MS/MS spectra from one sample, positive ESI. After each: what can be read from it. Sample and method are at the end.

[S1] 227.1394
70.065	5	C4H8N+
72.081	4	C4H10N+
86.060	45	C4H8NO+
86.097	14	C5H12N+
109.065	4	C7H9O+
114.092	5	C6H12NO+
121.101	4	C9H13+
123.081	10
140.071	5	C7H10NO2+ loss of C4H9NO
166.087	4	C9H12NO2+ loss of C2H7NO
169.087	5	C9H13O3+ loss of C2H6N2
182.119	5	C10H16NO2+ loss of CH3NO
199.145	9	C10H19N2O2+ loss of CO
227.140	100	C11H19N2O3+ precursor
Annotation: Tentatively cyclo(L-Leu-L-4-Hyp), CC(C)CC1NC(=O)C2CC(O)CN2C1=O or a related isomer (C11H18N2O3, [M+H]+). (p = 0.59). It comes off at 1.3 min.
Candidates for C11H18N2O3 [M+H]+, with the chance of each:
cyclo(L-Leu-L-4-Hyp), CC(C)CC1NC(=O)C2CC(O)CN2C1=O (0.20)
CC(C)CC1NC(=O)C2C(O)CCN2C1=O (0.09)
CCC(C)C1NC(=O)C2CC(O)CN2C1=O (0.04)
something else (0.67)

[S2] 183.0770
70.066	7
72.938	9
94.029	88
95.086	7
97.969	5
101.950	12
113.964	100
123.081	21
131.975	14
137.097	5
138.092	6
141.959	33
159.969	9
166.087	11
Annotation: Ion C8H11N2O3+, likely [M+H]+ of C8H10N2O3; structure open. Some main peaks are unassigned, so the spectrum may be mixed. It comes off at 1.3 min.

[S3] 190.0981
120.081	100	C8H10N+ loss of C2H2N2O
121.084	6
127.076	2
162.103	12	C9H12N3+ loss of CO
190.098	59	C10H12N3O+ precursor
Annotation: Ion formula C10H12N3O+; adduct and structure open. A better scan would help confirm this. (p = 0.95). It comes off at 1.4 min.

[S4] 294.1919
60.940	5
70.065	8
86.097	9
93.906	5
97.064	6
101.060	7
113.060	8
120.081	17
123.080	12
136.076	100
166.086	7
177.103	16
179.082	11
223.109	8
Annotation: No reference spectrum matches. Candidate ion formulas, none certain: C13H28NO6+ 0.42. By mass alone: 101.060 C5H9O2+, 86.097 C5H12N+, 70.065 C4H8N+. It comes off at 1.4 min.

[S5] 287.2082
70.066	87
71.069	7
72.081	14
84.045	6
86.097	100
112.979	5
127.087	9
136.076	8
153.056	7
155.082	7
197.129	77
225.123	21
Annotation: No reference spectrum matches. Candidate ion formulas, none certain: C13H27N4O3+ 0.82. Top candidate: [M+H]+ of C13H26N4O3. Assuming C13H27N4O3+: main product ions: 197.129 C10H17N2O2+, 155.082 C7H11N2O2+, 153.056 C8H9O3+, 136.076 C8H10NO+, 127.087 C6H11N2O+, 86.097 C5H12N+, 84.045 C4H6NO+, 72.081 C4H10N+, 70.066 C4H8N+. It comes off at 1.4 min.

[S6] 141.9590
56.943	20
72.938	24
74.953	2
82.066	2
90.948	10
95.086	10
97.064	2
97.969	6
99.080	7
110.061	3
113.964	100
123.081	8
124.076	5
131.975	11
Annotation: Probably not a sample metabolite as such: iron adduct ion, FeC3H4NO2+. (p = 0.97). It comes off at 1.4 min.

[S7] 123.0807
56.025	2
79.055	4	C6H7+ loss of C2H4O
81.070	3	C6H9+ loss of C2H2O
82.065	2
95.086	2	C7H11+ loss of CO
97.064	2	C6H9O+ loss of C2H2
106.065	4
107.049	2	C7H7O+ loss of CH4
123.081	100
Annotation: Ion formula C8H11O+; adduct and structure open. May be an in-source fragment. (p = 1.00). It comes off at 1.5 min.

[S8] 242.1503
84.045	35	C4H6NO+
85.048	3
86.097	100	C5H12N+
87.100	8
113.071	3
129.066	15	C5H9N2O2+
131.118	3
141.066	15	C6H9N2O2+
152.108	2
197.129	93	C10H17N2O2+ loss of CH3NO
198.133	20
225.124	5	C11H17N2O3+ loss of NH3
Annotation: Tentatively CC(C)CC1NC(=O)C(CCC(N)=O)NC1=O or a related isomer (C11H19N3O3, [M+H]+). (p = 0.51). It comes off at 1.5 min.
Candidates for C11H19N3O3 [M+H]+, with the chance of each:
CC(C)CC1NC(=O)C(CCC(N)=O)NC1=O (0.51)
CC(C)CC(NC(=O)C1CCC(=O)N1)C(N)=O (0.14)
something else (0.35)

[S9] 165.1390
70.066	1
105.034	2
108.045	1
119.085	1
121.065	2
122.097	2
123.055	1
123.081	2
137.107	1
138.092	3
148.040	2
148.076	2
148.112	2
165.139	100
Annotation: Ion formula C10H17N2+; adduct and structure open. A better scan would help confirm this. It comes off at 1.5 min.

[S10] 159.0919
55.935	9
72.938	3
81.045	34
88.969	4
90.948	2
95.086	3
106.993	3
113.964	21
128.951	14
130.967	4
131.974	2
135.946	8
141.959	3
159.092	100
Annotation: Ion C10H11N2+, likely [M+H]+ of C10H10N2; structure open. It comes off at 1.6 min.

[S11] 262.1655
70.066	15
72.081	9
86.060	23
101.060	49	C5H9O2+
109.065	32	C7H9O+
120.081	29
121.084	8
123.081	13
136.076	12
167.107	7	C10H15O2+ loss of C2H9NO3
169.086	100	C9H13O3+ loss of C3H11NO2
170.090	8
227.128	12	C12H19O4+ loss of H2O + NH3
234.133	7
Annotation: Best ion formula, uncertain: C12H24NO5+. (p = 0.68). It comes off at 1.6 min.

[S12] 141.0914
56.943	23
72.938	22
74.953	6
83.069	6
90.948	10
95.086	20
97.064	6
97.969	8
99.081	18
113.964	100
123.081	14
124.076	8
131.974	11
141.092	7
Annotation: Ion C8H13O2+, likely [M+H]+ of C8H12O2; structure open. Some main peaks are unassigned, so the spectrum may be mixed. It comes off at 1.8 min.

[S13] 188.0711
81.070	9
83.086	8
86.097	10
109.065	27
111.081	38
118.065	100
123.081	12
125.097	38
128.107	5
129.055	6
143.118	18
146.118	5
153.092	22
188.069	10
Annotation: Ion formula C11H10NO2+; adduct and structure open. It comes off at 1.8 min.

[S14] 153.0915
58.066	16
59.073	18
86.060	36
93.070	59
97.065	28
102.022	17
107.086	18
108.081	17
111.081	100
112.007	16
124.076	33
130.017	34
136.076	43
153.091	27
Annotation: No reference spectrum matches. No confident formula. Neutral losses: C2H2O to 111.081, CH2O2 to 107.086, C2H4O2 to 93.070. By mass alone: 124.076 C7H10NO+, 111.081 C7H11O+, 108.081 C7H10N+, 107.086 C8H11+, 97.065 C6H9O+, 93.070 C7H9+, 86.060 C4H8NO+, 58.066 C3H8N+. It comes off at 1.8 min.

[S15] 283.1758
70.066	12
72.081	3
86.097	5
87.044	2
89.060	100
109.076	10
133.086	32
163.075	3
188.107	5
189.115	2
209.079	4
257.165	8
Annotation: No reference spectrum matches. No confident formula. By mass alone: 133.086 C6H13O3+, 109.076 C6H9N2+, 89.060 C4H9O2+, 70.066 C4H8N+. Commonly read as 133.086 (polyethylene glycol unit), 89.060 (polyethylene glycol unit), though other structures fit. It comes off at 1.9 min.

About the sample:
Source: Homo sapiens
Instrument: Q Exactive
Run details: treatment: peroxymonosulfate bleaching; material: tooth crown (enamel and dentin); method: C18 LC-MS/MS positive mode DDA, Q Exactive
Title: phase 3 300 human teeth samples
Repository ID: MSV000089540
